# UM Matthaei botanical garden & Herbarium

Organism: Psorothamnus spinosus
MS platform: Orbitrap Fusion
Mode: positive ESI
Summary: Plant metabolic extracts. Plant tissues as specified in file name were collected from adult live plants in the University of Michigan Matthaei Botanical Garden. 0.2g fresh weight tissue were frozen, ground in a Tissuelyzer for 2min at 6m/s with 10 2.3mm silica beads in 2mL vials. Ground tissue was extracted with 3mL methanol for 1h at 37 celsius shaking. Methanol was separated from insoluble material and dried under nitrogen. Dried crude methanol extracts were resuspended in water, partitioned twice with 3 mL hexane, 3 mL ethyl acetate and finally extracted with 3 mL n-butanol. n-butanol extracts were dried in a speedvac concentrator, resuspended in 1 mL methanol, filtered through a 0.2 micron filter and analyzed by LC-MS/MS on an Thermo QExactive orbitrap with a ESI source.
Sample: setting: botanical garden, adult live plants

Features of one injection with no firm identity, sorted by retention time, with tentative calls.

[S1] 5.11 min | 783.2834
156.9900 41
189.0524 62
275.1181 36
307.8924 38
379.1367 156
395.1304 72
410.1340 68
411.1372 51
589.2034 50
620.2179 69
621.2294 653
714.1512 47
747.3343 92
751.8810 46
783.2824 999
Ion formula probably C35H52KO17+. This ion alone may not settle the call.
Fragment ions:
156.9900: C4H6KO4+
189.0524: C6H14KO4+
379.1367: C14H28KO9+
395.1304: C14H28KO10+
410.1340: C18H27KO8+•
589.2034: C28H38KO11+
621.2294: C29H42KO12+
783.2824: C35H52KO17+ (precursor)

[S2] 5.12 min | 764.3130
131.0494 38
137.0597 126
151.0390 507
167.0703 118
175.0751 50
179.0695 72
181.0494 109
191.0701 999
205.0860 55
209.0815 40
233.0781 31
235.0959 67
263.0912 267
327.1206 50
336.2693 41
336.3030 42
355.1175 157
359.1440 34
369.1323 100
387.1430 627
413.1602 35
[M+NH4]+ of C37H46O16; a weak lead is COc1cc(C2OC(c3cc(OC)c(OC(CO)C(O)c4ccc(OC5OC(CO)C(O)C(O)C5O)c(OC)c4)c(OC)c3)C3COCC23)ccc1O or something close to it. Likely class: Lignan glycosides.
Fragment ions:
137.0597: C8H9O2+
151.0390: C8H7O3+
167.0703: C9H11O3+
175.0751: C11H11O2+
179.0695: C10H11O3+
181.0494: C9H9O4+
191.0701: C11H11O3+
205.0860: C12H13O3+
209.0815: C11H13O4+
235.0959: C13H15O4+
263.0912: C14H15O5+
336.2693: C24H34N+
355.1175: C20H19O6+
369.1323: C21H21O6+
387.1430: C21H23O7+

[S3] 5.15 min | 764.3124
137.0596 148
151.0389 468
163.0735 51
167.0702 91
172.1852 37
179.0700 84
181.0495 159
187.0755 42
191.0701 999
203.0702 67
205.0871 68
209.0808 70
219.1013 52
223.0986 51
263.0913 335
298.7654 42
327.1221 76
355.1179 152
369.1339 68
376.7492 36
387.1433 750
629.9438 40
[M+NH4]+ of C37H46O16; a weak lead is COc1cc(C2OC(c3cc(OC)c(OC(CO)C(O)c4ccc(OC5OC(CO)C(O)C(O)C5O)c(OC)c4)c(OC)c3)C3COCC23)ccc1O or something close to it. Likely class: Lignan glycosides.
Fragment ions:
137.0596: C8H9O2+
151.0389: C8H7O3+
167.0702: C9H11O3+
179.0700: C10H11O3+
181.0495: C9H9O4+
187.0755: C12H11O2+
191.0701: C11H11O3+
203.0702: C12H11O3+
205.0871: C12H13O3+
209.0808: C11H13O4+
219.1013: C13H15O3+
263.0913: C14H15O5+
327.1221: C19H19O5+
355.1179: C20H19O6+
369.1339: C21H21O6+
387.1433: C21H23O7+

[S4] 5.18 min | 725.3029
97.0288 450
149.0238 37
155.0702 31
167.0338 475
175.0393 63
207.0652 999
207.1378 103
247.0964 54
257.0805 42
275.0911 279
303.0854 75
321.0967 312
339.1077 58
Ranked ion formulas (unconfirmed): C35H49O16+ (98% of fragment height). Top candidate: [M+H]+ of C35H48O16. Under C35H49O16+: peaks explained: 339.1077 C16H19O8+, 321.0967 C16H17O7+, 303.0854 C16H15O6+, 275.0911 C15H15O5+, 257.0805 C15H13O4+, 247.0964 C14H15O4+, 207.1378 C13H19O2+, 207.0652 C11H11O4+, 175.0393 C10H7O3+, 167.0338 C8H7O4+, 97.0288 C5H5O2+.

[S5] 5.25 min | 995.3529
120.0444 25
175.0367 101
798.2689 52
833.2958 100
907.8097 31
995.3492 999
Likely formula C48H60O21 ([M+Na]+, ion C48H60NaO21+). Likely class: Lignan glycosides. A better scan would help confirm this.
Fragment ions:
175.0367: C8H8NaO3+
833.2958: C42H50NaO16+
995.3492: C48H60NaO21+ (precursor)
Candidates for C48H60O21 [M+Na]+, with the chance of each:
COc1cc(C(O)C(CO)Oc2c(OC)cc(C3OCC4C(c5cc(OC)c(OC(CO)C(O)c6ccc(OC7OC(CO)C(O)C(O)C7O)c(OC)c6)c(OC)c5)OCC34)cc2OC)ccc1O (in silico) 0.06
COc1cc(C(O)C(CO)Oc2c(OC)cc(C3CC4OC(c5cc(OC)c(OC(CO)C(O)c6ccc(OC7OC(CO)C(O)C(O)C7O)c(OC)c6)c(OC)c5)CC4O3)cc2OC)ccc1O (in silico) 0.05
none of these 0.89

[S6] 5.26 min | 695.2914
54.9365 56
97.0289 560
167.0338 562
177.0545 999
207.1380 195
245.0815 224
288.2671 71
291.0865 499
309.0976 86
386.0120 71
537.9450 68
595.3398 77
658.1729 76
Ion formula probably C34H47O15+.
Fragment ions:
97.0289: C5H5O2+
167.0338: C8H7O4+
177.0545: C10H9O3+
207.1380: C13H19O2+
245.0815: C14H13O4+
291.0865: C15H15O6+
309.0976: C15H17O7+

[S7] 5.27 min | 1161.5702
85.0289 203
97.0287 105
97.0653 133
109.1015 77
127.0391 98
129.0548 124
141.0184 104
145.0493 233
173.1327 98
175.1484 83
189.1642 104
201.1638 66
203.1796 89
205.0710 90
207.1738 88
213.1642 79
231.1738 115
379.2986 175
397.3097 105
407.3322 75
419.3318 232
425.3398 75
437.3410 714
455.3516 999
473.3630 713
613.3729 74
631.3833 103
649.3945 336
Likely formula C56H88O25 ([M+H]+, ion C56H89O25+). Likely class: Prenol lipids.
Fragment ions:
85.0289: C4H5O2+
97.0287: C5H5O2+
97.0653: C6H9O+
109.1015: C8H13+
127.0391: C6H7O3+
129.0548: C6H9O3+
141.0184: C6H5O4+
145.0493: C6H9O4+
173.1327: C13H17+
175.1484: C13H19+
189.1642: C14H21+
201.1638: C15H21+
203.1796: C15H23+
205.0710: C8H13O6+
207.1738: C14H23O+
213.1642: C16H21+
231.1738: C16H23O+
379.2986: C27H39O+
397.3097: C27H41O2+
407.3322: C29H43O+
419.3318: C30H43O+
425.3398: C29H45O2+
437.3410: C30H45O2+
455.3516: C30H47O3+
473.3630: C30H49O4+
649.3945: C36H57O10+

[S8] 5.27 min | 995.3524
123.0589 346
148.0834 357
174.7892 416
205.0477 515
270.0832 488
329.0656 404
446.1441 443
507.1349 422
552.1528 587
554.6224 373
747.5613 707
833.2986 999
Likely formula C48H60O21 ([M+Na]+, ion C48H60NaO21+). Likely class: Lignan glycosides. A better scan would help confirm this.
Fragment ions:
205.0477: C9H10NaO4+
329.0656: C17H13O7+
446.1441: C19H26O12+•
833.2986: C42H50NaO16+
Candidates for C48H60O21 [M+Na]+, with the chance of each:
COc1cc(C(O)C(CO)Oc2c(OC)cc(C3OCC4C(c5cc(OC)c(OC(CO)C(O)c6ccc(OC7OC(CO)C(O)C(O)C7O)c(OC)c6)c(OC)c5)OCC34)cc2OC)ccc1O (in silico) 0.06
COc1cc(C(O)C(CO)Oc2c(OC)cc(C3CC4OC(c5cc(OC)c(OC(CO)C(O)c6ccc(OC7OC(CO)C(O)C(O)C7O)c(OC)c6)c(OC)c5)CC4O3)cc2OC)ccc1O (in silico) 0.05
none of these 0.89

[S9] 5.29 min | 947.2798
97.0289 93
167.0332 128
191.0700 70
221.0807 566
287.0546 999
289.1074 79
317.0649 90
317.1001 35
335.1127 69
Ion formula probably C44H51O23+. Likely class: Flavonoids.
Fragment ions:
97.0289: C5H5O2+
167.0332: C8H7O4+
191.0700: C11H11O3+
221.0807: C12H13O4+
287.0546: C15H11O6+
289.1074: C16H17O5+
317.0649: C16H13O7+
335.1127: C17H19O7+

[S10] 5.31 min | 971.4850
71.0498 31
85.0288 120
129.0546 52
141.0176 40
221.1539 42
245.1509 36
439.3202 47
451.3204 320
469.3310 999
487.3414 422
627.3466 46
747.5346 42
[M+H]+ of C48H74O20; a weak lead is CC1OC(OC2C(OC3C(OC4CCC5(C)C(CCC6(C)C5CC=C5C7CC(C)(C(=O)O)CC(=O)C7(C)CCC56C)C4(C)CO)OC(C(=O)O)C(O)C3O)OC(CO)C(O)C2O)C(O)C(O)C1O or something close to it.
Fragment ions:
85.0288: C4H5O2+
129.0546: C6H9O3+
141.0176: C6H5O4+
221.1539: C14H21O2+
439.3202: C29H43O3+
451.3204: C30H43O3+
469.3310: C30H45O4+
487.3414: C30H47O5+

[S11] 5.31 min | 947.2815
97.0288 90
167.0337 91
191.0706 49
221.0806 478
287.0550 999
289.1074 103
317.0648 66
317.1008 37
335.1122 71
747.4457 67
Likely formula C44H50O23 ([M+H]+, ion C44H51O23+). Likely class: Flavonoids.
Fragment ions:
97.0288: C5H5O2+
167.0337: C8H7O4+
191.0706: C11H11O3+
221.0806: C12H13O4+
287.0550: C15H11O6+
289.1074: C16H17O5+
317.0648: C16H13O7+
335.1122: C17H19O7+

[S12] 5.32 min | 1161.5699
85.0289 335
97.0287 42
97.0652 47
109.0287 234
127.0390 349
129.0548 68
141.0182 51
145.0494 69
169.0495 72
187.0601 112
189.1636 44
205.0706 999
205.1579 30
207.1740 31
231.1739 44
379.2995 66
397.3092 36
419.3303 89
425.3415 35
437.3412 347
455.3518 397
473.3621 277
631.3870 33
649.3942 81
Likely formula C56H88O25 ([M+H]+, ion C56H89O25+). Likely class: Prenol lipids.
Fragment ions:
85.0289: C4H5O2+
97.0287: C5H5O2+
97.0652: C6H9O+
109.0287: C6H5O2+
127.0390: C6H7O3+
129.0548: C6H9O3+
141.0182: C6H5O4+
145.0494: C6H9O4+
169.0495: C8H9O4+
187.0601: C8H11O5+
189.1636: C14H21+
205.0706: C8H13O6+
231.1739: C16H23O+
379.2995: C27H39O+
419.3303: C30H43O+
437.3412: C30H45O2+
455.3518: C30H47O3+
473.3621: C30H49O4+
649.3942: C36H57O10+

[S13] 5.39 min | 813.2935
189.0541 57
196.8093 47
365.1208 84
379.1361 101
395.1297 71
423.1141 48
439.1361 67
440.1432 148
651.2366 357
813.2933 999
Likely formula C39H50O17 ([M+Na]+, ion C39H50NaO17+). Likely class: Lignan glycosides.
Fragment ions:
189.0541: C11H9O3+
365.1208: C16H22NaO8+
379.1361: C17H24NaO8+
439.1361: C22H24NaO8+
813.2933: C39H50NaO17+ (precursor)
Candidates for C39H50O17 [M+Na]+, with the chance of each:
COc1cc(C2OCC3C(c4cc(OC)c(OC(CO)Cc5cc(OC)c(OC6OC(CO)C(O)C(O)C6O)c(OC)c5)c(OC)c4)OCC23)cc(OC)c1O (in silico) 0.09
COc1cc(C2OCC3C(c4cc(OC)c(OC(CO)Cc5ccc(OC)c(OC6OC(CO)C(O)C(O)C6O)c5OC)c(OC)c4)OCC23)cc(OC)c1O (in silico) 0.06
COc1cc(C2OCC3C(c4cc(OC)c(OC(C)C(O)c5cc(OC)c(OC6OC(CO)C(O)C(O)C6O)c(OC)c5)c(OC)c4)OCC23)cc(OC)c1O (in silico) 0.04
none of these 0.81

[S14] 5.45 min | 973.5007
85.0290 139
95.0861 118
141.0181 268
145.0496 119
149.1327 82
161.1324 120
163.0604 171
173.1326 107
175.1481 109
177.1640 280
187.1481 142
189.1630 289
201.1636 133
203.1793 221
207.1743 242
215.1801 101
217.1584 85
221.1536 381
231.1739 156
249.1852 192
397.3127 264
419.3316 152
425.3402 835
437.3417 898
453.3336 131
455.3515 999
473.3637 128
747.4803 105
[M+H]+ of C48H76O20; a weak lead is CC1(C)CCC2(C(=O)OC3OC(CO)C(O)C(O)C3O)CCC3(C)C(=CCC4C5(C)CCC(OC6OC(C(=O)O)C(O)C(O)C6OC6OC(CO)C(O)C(O)C6O)C(C)(CO)C5CCC43C)C2C1 or something close to it.
Fragment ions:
85.0290: C4H5O2+
95.0861: C7H11+
141.0181: C6H5O4+
145.0496: C6H9O4+
149.1327: C11H17+
161.1324: C12H17+
163.0604: C6H11O5+
173.1326: C13H17+
175.1481: C13H19+
177.1640: C13H21+
187.1481: C14H19+
189.1630: C14H21+
201.1636: C15H21+
203.1793: C15H23+
207.1743: C14H23O+
215.1801: C16H23+
217.1584: C15H21O+
221.1536: C14H21O2+
231.1739: C16H23O+
249.1852: C16H25O2+
419.3316: C30H43O+
425.3402: C29H45O2+
437.3417: C30H45O2+
455.3515: C30H47O3+
473.3637: C30H49O4+
747.4803: C46H67O8+

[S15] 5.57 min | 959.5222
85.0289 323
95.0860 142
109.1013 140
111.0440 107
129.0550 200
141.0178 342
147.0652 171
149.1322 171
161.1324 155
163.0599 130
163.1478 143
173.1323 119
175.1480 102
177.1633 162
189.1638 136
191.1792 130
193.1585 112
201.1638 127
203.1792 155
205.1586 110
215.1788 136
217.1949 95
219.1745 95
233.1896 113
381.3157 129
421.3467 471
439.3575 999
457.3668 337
[M+H]+ of C48H78O19; a weak lead is soyasaponin A3, CC1OC(OC2C(OC3C(OC4CCC5(C)C(CCC6(C)C5CC=C5C7CC(C)(C)C(O)C(O)C7(C)CCC56C)C4(C)CO)OC(C(=O)O)C(O)C3O)OC(CO)C(O)C2O)C(O)C(O)C1O or something close to it.
Fragment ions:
85.0289: C4H5O2+
95.0860: C7H11+
109.1013: C8H13+
111.0440: C6H7O2+
129.0550: C6H9O3+
141.0178: C6H5O4+
147.0652: C6H11O4+
149.1322: C11H17+
161.1324: C12H17+
163.0599: C6H11O5+
163.1478: C12H19+
173.1323: C13H17+
175.1480: C13H19+
177.1633: C13H21+
189.1638: C14H21+
191.1792: C14H23+
193.1585: C13H21O+
201.1638: C15H21+
203.1792: C15H23+
205.1586: C14H21O+
215.1788: C16H23+
217.1949: C16H25+
219.1745: C15H23O+
233.1896: C16H25O+
381.3157: C27H41O+
421.3467: C30H45O+
439.3575: C30H47O2+
457.3668: C30H49O3+
Candidates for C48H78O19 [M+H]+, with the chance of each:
CC1OC(OC2C(OC3C(OC4CCC5(C)C(CCC6(C)C5CC=C5C7CC(C)(CO)CC(O)C7(C)CCC56C)C4(C)CO)OC(C(=O)O)C(O)C3O)OC(CO)C(O)C2O)C(O)C(O)C1O 0.20
soyasaponin A3, CC1OC(OC2C(OC3C(OC4CCC5(C)C(CCC6(C)C5CC=C5C7CC(C)(C)C(O)C(O)C7(C)CCC56C)C4(C)CO)OC(C(=O)O)C(O)C3O)OC(CO)C(O)C2O)C(O)C(O)C1O 0.10
none of these 0.70
